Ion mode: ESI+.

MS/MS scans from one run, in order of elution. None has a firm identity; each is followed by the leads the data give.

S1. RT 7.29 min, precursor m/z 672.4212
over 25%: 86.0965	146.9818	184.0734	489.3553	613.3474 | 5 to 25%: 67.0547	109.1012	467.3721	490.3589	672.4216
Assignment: Mass differences fit C3H9N to 613.3474. Tentatively the lipid PC 25:1;O (C33H64NO9P, [M+Na]+). Confidence 0.51.

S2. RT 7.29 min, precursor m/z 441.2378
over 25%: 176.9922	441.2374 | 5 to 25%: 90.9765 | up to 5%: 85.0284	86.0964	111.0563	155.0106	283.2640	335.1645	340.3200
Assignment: [M+Na]+ of C21H39O6P; a weak lead is CPA(18:1(9Z)/0:0), CCCCCCCCC=CCCCCCCCC(=O)OCC1COP(=O)(O)O1 or something close to it. This scan alone may not settle the call. Confidence 0.53.
Chance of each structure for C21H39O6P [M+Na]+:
- 0.53 CPA(18:1(9Z)/0:0), CCCCCCCCC=CCCCCCCCC(=O)OCC1COP(=O)(O)O1
- 0.47 none of these

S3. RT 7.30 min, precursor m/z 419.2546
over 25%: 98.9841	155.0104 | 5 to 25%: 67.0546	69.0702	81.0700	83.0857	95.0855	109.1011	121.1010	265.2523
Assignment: [M+H]+ of C21H39O6P; a weak lead is CPA(18:1(9Z)/0:0), CCCCCCCCC=CCCCCCCCC(=O)OCC1COP(=O)(O)O1 or something close to it. Class: Glycerophospholipids. Confidence 0.50.

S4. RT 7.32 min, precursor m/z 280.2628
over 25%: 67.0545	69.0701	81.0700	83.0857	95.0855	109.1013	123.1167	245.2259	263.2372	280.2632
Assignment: Mass differences fit NH3 to 263.2372, H2O + NH3 to 245.2259. Tentatively the lipid FA 18:2 amide (C18H33NO, [M+H]+). Confidence 0.66.

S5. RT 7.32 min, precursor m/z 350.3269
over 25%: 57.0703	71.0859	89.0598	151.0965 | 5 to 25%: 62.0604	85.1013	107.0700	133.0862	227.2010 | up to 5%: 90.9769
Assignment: [M+NH4]+ of C19H40O4; a weak lead is 2-[2-(2-tridecoxyethoxy)ethoxy]ethanol, CCCCCCCCCCCCCOCCOCCOCCO or something close to it. Class: Organooxygen compounds. Confidence 0.52.
Chance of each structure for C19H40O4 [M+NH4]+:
- 0.39 2-[2-(2-tridecoxyethoxy)ethoxy]ethanol, CCCCCCCCCCCCCOCCOCCOCCO
- 0.07 2-[2-[2-(11-methyldodecoxy)ethoxy]ethoxy]ethanol, CC(C)CCCCCCCCCCOCCOCCOCCO
- 0.54 none of these

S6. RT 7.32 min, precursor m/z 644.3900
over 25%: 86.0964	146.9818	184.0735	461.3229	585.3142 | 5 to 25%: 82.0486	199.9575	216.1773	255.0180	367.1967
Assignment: Composition C31H60NNaO9P+; not identified further. Class: Glycerophospholipids. Confidence 1.00.

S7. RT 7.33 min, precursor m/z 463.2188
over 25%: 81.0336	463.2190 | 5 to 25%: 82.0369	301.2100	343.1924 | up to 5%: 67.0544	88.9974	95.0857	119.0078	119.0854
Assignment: Fragments with one fitting formula: 81.0336 C5H5O+. No formula scored well. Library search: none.

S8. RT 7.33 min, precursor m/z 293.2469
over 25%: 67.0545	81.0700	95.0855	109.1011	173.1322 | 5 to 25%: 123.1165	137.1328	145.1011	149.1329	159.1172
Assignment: Tentatively the lipid FA 18:3 methyl ester (C19H32O2, [M+H]+). Confidence 0.83.

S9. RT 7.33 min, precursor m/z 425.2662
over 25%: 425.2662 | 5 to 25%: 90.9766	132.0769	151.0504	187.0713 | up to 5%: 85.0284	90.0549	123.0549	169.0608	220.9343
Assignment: Fragments with one fitting formula: 169.0608 C7H9N2O3+, 90.0549 C3H8NO2+, 85.0284 C4H5O2+. No formula scored well. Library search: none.

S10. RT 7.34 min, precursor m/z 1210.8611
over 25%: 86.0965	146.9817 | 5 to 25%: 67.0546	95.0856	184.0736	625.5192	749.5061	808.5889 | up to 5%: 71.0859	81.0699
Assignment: Fragments with one fitting formula: 95.0856 C7H11+, 86.0965 C5H12N+, 67.0546 C5H7+. No formula scored well. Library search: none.

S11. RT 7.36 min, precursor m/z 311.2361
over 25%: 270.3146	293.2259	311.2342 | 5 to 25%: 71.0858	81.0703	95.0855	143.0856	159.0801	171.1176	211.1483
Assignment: Mass differences fit H2O to 293.2259. Fragments with one fitting formula: 171.1176 C13H15+, 143.0856 C11H11+, 95.0855 C7H11+, 81.0703 C6H9+, 71.0858 C5H11+. No formula scored well. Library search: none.

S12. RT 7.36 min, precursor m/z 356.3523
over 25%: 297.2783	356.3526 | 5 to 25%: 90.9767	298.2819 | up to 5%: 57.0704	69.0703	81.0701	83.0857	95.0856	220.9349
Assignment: Mass differences fit C3H9N to 297.2783. [M]+ of C22H46NO2; a weak lead is 2-heptadecanoyloxyethyl(trimethyl)azanium, CCCCCCCCCCCCCCCCC(=O)OCC[N+](C)(C)C or something close to it. Class: Organonitrogen compounds. Confidence 0.53.
Chance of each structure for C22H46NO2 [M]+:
- 0.53 2-heptadecanoyloxyethyl(trimethyl)azanium, CCCCCCCCCCCCCCCCC(=O)OCC[N+](C)(C)C
- 0.47 none of these

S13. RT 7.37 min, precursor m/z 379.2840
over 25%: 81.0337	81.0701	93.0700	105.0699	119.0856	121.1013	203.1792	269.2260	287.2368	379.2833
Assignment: C23H39O4+; most likely C23H38O4 as [M+H]+. No structure assigned. Class: Glycerolipids. Confidence 0.99.

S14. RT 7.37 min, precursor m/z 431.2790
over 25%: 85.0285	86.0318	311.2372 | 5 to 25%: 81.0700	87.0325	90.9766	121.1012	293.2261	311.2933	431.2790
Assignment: Fragments with one fitting formula: 121.1012 C9H13+, 85.0285 C4H5O2+, 81.0700 C6H9+. No formula scored well. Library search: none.

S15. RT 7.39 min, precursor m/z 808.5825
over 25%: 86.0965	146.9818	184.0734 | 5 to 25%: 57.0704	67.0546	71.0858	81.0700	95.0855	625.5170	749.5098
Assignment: Best ion formula, uncertain: C44H84NNaO8P+. Class: Glycerophospholipids. Confidence 0.77.

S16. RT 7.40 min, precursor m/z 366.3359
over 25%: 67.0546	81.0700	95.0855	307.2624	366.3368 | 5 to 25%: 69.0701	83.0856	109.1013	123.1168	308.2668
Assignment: Mass differences fit C3H9N to 307.2624. Tentatively the lipid FA 18:2 ester of choline (C23H44NO2, [M]+). Confidence 0.65.

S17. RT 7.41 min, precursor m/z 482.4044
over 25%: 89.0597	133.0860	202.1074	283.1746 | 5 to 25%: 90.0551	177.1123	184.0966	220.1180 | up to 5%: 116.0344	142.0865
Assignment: Best ion formula, uncertain: C25H56NO7+. Confidence 0.85.

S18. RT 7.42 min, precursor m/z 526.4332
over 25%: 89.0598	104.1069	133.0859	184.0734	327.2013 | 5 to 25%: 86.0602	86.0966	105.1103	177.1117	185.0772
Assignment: Fragments with one fitting formula: 133.0859 C6H13O3+, 104.1069 C5H14NO+, 89.0598 C4H9O2+, 86.0966 C5H12N+, 86.0602 C4H8NO+. Commonly read as 133.0859 (polyethylene glycol unit), 104.1069 (choline), 89.0598 (polyethylene glycol unit), though other structures fit. No formula scored well. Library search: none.

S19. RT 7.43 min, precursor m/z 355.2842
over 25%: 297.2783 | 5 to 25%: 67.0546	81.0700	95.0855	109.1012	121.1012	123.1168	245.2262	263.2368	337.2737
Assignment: C21H39O4+; most likely C21H38O4 as [M+H]+. No structure assigned. Confidence 0.94.

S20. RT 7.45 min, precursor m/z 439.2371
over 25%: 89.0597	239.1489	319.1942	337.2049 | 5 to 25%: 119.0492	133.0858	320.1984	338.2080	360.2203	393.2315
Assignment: Mass differences fit CH2O2 to 393.2315. Fragments with one fitting formula: 133.0858 C6H13O3+, 89.0597 C4H9O2+. Commonly read as 133.0858 (polyethylene glycol unit), 89.0597 (polyethylene glycol unit), though other structures fit. Candidate ion formulas, none certain: C20H41O6P2+ (score 0.25, explains 90%). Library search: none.

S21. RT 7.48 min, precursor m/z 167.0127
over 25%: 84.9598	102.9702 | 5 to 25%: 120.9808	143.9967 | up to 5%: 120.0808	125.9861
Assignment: Likely inorganic or metal-containing ion. Confidence 0.80.

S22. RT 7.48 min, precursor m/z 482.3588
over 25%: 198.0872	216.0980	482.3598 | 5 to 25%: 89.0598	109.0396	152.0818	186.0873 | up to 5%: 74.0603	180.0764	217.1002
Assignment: Best ion formula, uncertain: C24H53NO6P+. This scan alone may not settle the call.

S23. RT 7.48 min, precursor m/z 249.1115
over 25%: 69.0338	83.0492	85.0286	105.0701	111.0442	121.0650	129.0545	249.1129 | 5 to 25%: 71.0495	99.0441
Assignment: Fragments with one fitting formula: 129.0545 C6H9O3+, 111.0442 C6H7O2+, 85.0286 C4H5O2+, 83.0492 C5H7O+, 69.0338 C4H5O+. Candidate ion formulas, none certain: C14H17O4+ (score 0.84, explains 86%). The first would be C14H16O4 as [M+H]+. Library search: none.

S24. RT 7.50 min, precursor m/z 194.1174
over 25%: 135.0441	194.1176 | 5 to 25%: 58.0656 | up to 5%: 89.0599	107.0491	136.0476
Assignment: Mass differences fit C3H9N to 135.0441. Tentatively (4-carboxyphenyl)methyl-trimethylazanium, C[N+](C)(C)Cc1ccc(C(=O)O)cc1 (C11H16NO2, [M]+). Confidence 0.58.
Chance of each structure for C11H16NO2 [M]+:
- 0.58 (4-carboxyphenyl)methyl-trimethylazanium, C[N+](C)(C)Cc1ccc(C(=O)O)cc1
- 0.06 (3-carboxyphenyl)methyl-trimethylazanium, C[N+](C)(C)Cc1cccc(C(=O)O)c1
- 0.36 none of these

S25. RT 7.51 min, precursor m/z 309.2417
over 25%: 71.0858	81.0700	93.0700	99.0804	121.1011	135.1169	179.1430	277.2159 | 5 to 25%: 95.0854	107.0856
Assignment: Mass differences fit CH4O to 277.2159. Tentatively the lipid FA 18:3;O methyl ester (C19H32O3, [M+H]+). Confidence 0.65.

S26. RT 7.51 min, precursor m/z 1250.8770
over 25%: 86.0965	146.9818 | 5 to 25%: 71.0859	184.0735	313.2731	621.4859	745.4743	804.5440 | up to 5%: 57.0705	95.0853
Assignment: Fragments with one fitting formula: 86.0965 C5H12N+, 71.0859 C5H11+. No formula scored well. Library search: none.

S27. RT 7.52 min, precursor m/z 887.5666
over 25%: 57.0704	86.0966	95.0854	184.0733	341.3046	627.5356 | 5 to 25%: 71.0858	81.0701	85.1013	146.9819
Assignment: Fragments with one fitting formula: 95.0854 C7H11+, 86.0966 C5H12N+, 85.1013 C6H13+, 71.0858 C5H11+, 57.0704 C4H9+. No formula scored well. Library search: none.

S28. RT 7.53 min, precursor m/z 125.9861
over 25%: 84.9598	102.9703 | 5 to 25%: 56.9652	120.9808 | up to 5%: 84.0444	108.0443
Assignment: Likely calcium adduct ion: CaC3H4NO2+. Confidence 0.65.

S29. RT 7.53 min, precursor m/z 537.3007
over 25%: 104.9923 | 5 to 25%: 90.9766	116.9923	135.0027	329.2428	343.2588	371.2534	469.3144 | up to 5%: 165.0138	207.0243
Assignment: Candidate ion formulas, none certain: C26H50O7PS+ (score 0.67, explains 90%). The first would be C26H49O7PS as [M+H]+. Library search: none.

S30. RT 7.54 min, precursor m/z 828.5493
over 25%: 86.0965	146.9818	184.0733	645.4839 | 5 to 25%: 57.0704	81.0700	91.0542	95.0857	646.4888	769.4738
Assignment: Best ion formula, uncertain: C46H80NNaO8P+. Class: Glycerophospholipids. Confidence 0.85.

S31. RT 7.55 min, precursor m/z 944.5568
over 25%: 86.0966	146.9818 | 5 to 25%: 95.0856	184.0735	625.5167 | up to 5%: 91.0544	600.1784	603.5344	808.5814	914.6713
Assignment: Fragments with one fitting formula: 95.0856 C7H11+, 86.0966 C5H12N+. No formula scored well. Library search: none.

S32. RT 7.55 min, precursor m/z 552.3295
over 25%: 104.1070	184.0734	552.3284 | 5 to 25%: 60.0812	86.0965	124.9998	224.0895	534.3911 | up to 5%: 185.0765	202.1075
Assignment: Tentatively the lipid LPC 18:2;O2 (C26H50NO9P, [M+H]+). Confidence 0.90.

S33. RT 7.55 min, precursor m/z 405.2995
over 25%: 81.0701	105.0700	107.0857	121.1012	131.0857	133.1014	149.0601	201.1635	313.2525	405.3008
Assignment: C25H41O4+; most likely C25H40O4 as [M+H]+. No structure assigned. Confidence 0.76.

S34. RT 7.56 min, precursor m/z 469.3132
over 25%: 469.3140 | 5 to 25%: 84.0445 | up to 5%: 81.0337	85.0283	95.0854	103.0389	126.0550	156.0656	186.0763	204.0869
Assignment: Composition C24H46NaO7+; not identified further. This ion alone may not settle the call.
